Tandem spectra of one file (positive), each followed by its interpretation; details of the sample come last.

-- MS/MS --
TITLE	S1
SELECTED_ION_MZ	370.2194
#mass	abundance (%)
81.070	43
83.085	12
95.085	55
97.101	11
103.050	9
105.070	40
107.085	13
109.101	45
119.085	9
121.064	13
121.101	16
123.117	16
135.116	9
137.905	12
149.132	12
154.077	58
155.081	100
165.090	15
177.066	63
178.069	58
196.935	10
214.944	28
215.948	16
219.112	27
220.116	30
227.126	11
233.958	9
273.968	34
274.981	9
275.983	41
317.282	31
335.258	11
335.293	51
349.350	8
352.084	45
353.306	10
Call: Ion C22H29N2O3+, likely [M+H]+ of C22H28N2O3; structure open. The selected precursor is its M+1 isotope peak. RT 5.9 min.

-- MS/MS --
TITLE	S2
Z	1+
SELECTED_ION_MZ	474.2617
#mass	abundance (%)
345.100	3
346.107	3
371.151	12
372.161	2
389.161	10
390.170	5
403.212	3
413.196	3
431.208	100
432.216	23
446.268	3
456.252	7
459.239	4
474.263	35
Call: Neutral losses: C3H6 to 432.216. Fragment formulas: 456.252 C30H34NO3+, 432.216 C27H30NO4+. Best ion formula, uncertain: C30H36NO4+. RT 5.9 min.

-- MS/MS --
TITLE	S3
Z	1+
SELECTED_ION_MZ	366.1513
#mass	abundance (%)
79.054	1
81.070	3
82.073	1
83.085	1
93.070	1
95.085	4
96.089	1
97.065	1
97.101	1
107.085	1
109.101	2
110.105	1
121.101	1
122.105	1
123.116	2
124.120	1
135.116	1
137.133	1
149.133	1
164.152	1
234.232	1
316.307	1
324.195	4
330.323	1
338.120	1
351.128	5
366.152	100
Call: Neutral losses: C2H4 to 338.120. Small ions: 123.116 C9H15+, 95.085 C7H11+, 81.070 C6H9+. No confident formula. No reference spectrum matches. RT 6.7 min.

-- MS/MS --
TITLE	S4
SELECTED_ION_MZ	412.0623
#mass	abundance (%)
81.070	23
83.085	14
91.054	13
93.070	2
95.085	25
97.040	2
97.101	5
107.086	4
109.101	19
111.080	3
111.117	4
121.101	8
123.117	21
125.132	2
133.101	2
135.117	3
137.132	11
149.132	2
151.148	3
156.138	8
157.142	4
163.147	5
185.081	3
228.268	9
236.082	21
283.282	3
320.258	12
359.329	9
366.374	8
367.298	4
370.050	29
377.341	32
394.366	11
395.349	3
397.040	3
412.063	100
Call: Small ions: 123.117 C9H15+, 95.085 C7H11+, 81.070 C6H9+. No confident formula. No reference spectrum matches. RT 6.8 min.

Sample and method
Sample origin: Homo sapiens
Instrument: Q Exactive
Study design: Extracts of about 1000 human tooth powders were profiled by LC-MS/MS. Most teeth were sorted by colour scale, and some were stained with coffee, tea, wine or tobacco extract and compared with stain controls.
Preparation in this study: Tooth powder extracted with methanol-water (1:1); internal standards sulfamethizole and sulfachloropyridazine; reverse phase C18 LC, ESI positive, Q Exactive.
Material: tooth powder
Extract: methanol-water (1:1)
Clinical group: no disease reported
Method: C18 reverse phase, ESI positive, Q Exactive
Study: phase2 1000 teeth
